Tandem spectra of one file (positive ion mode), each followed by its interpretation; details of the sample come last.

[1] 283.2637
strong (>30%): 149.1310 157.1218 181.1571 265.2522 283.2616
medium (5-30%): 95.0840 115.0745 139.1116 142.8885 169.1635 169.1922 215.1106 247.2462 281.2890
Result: The ion is C18H35O2+. Retention time: 628 s.

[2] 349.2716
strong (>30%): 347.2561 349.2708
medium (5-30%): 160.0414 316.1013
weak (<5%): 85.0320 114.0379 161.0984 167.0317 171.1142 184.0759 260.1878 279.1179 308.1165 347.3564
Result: The ion is C20H38NaO3+. This ion alone may not settle the call. Retention time: 631 s.

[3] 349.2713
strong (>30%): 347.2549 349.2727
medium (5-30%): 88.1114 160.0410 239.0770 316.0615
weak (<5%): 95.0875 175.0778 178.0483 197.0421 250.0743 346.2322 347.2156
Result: The ion is C20H38NaO3+. This ion alone may not settle the call. Retention time: 630 s.

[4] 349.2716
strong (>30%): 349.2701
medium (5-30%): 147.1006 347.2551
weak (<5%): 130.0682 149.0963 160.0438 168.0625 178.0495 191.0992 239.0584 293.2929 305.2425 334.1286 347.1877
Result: Ion formula probably C22H37O3+. A better scan would help confirm this. Retention time: 632 s.

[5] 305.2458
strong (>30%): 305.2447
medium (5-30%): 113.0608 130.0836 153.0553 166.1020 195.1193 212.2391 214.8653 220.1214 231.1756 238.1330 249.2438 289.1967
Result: Ion formula probably C20H33O2+. A better scan would help confirm this. Retention time: 626 s.

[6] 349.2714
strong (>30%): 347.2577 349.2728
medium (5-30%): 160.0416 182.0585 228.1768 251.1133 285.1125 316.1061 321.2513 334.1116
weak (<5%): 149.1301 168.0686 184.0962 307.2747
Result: The ion is C20H38NaO3+. This ion alone may not settle the call. Retention time: 629 s.

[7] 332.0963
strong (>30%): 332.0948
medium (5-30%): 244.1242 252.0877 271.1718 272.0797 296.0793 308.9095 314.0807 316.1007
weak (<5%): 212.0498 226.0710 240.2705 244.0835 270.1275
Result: C11H19NNaO9+; most likely C11H19NO9 as [M+Na]+. No structure assigned. Retention time: 639 s.

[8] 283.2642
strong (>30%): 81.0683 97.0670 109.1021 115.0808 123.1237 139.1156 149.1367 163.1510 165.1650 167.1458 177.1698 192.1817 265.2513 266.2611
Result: By mass alone: 165.1650 C12H21+, 109.1021 C8H13+. No formula scored well. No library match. Retention time: 627 s.

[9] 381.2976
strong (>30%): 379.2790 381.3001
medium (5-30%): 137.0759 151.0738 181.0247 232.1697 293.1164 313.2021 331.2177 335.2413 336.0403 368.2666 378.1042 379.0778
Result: Ion formula probably C21H42NaO4+. A better scan would help confirm this. Retention time: 620 s.

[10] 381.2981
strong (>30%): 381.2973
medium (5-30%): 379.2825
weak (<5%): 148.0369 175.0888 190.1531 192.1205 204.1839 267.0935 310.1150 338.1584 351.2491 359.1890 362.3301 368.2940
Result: Ion formula probably C21H42NaO4+. A better scan would help confirm this. Retention time: 622 s.

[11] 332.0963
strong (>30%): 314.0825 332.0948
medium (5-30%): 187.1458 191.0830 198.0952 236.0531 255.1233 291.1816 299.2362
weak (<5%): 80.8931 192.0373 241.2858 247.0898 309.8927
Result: Ion formula probably C11H19NNaO9+. Retention time: 640 s.

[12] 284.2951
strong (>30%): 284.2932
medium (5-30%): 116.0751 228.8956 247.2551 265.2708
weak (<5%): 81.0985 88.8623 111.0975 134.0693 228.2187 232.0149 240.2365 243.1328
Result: Ion formula probably C18H38NO+. Retention time: 622 s.

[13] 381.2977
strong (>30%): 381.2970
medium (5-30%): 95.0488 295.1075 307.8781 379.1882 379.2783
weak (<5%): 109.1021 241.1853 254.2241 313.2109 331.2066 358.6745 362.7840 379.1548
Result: Ion formula probably C21H42NaO4+. A better scan would help confirm this. Retention time: 620 s.

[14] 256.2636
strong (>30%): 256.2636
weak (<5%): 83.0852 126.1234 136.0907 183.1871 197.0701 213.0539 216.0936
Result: Ion formula probably C16H34NO+. Retention time: 636 s.

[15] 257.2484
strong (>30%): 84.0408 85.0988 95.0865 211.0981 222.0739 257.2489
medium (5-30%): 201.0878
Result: Ion formula probably C16H33O2+. A better scan would help confirm this. Retention time: 634 s.

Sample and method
Organism: Mus musculus
Instrument: maXis
Run details: method: reverse phase C18, ESI positive, maXis Impact HD; health: NASH, obesity, HCC,CD8KO, ABX; extract: ethanol-water (9:1); genotype: Cd8a knockout; strain: C57Bl/6; treatment: high-fat diet; antibiotics: ampicillin, vancomycin, neomycin, metronidazole; material: feces; time: 11 months
Study: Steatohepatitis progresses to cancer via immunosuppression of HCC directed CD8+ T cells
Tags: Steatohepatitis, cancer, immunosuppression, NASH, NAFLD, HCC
